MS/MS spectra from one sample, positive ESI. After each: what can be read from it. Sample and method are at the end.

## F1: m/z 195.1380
81.071 13 C6H9+ (loss of C6H10O2)
83.087 13 C6H11+ (loss of C6H8O2)
89.060 79
93.070 22 C7H9+ (loss of C5H10O2)
95.086 37 C7H11+ (loss of C5H8O2)
107.051 10
107.087 25
109.101 92 C8H13+ (loss of C4H6O2)
109.960 9
111.082 36
113.964 63
121.101 16 C9H13+ (loss of C3H6O2)
123.118 14
125.098 26
131.974 39
133.086 18
133.103 10
135.044 100
135.118 10
136.047 28
137.098 12
139.075 22 C8H11O2+ (loss of C4H8)
149.132 57 C11H17+ (loss of CH2O2)
150.137 9
151.148 18 C11H19+ (loss of CO2)
153.093 13
167.143 44 C11H19O+ (loss of CO)
195.140 32 precursor
Annotation: Ion C12H19O2+, likely [M+H]+ of C12H18O2; structure open. A better scan would help confirm this. RT = 4.2 min

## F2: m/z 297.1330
87.045 6 C4H7O2+
109.103 7
111.045 6
129.056 5
133.065 100 C9H9O+ (loss of C6H12O5)
134.070 10
139.077 5
151.150 4
195.138 55 C12H19O2+ (loss of C3H2O4)
196.141 15
232.931 6
255.136 25
255.163 20
256.166 6
Annotation: Ion C15H21O6+, likely [M+H]+ of C15H20O6; structure open. RT = 4.3 min

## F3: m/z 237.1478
81.071 7 C6H9+ (loss of C8H12O3)
87.045 7 C4H7O2+ (loss of C10H14O)
89.060 47
90.978 15
95.050 6 C6H7O+ (loss of C8H14O2)
95.087 11 C7H11+ (loss of C7H10O3)
105.034 12 C7H5O+ (loss of C7H16O2)
107.087 7 C8H11+ (loss of C6H10O3)
109.102 7 C8H13+ (loss of C6H8O3)
121.102 11 C9H13+ (loss of C5H8O3)
123.082 10 C8H11O+ (loss of C6H10O2)
127.039 100 C6H7O3+ (loss of C8H14)
133.087 20
137.097 10 C9H13O+ (loss of C5H8O2)
149.135 8
163.077 6 C10H11O2+ (loss of C4H10O)
169.933 6
172.979 8
174.993 11
177.130 20
183.104 6
191.144 11 C13H19O+ (loss of CH2O2)
193.161 6
201.926 8
203.941 6
213.926 30
220.147 9
237.147 36 precursor
Annotation: Ion C14H21O3+, likely [M+H]+ of C14H20O3; structure open. RT = 4.3 min.
Chance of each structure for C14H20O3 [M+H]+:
Cc1occc1C(=O)OC1CC(C)CC(C)C1 (in silico) (0.11)
none of these (0.89)

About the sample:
Listed for the study as a whole: Homo sapiens, environmental samples
Mass spectrometer: Orbitrap (Q-Exactive)
Study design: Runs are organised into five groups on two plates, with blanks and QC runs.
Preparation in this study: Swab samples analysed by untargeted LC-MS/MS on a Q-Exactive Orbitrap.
This injection: material: swab
Accession: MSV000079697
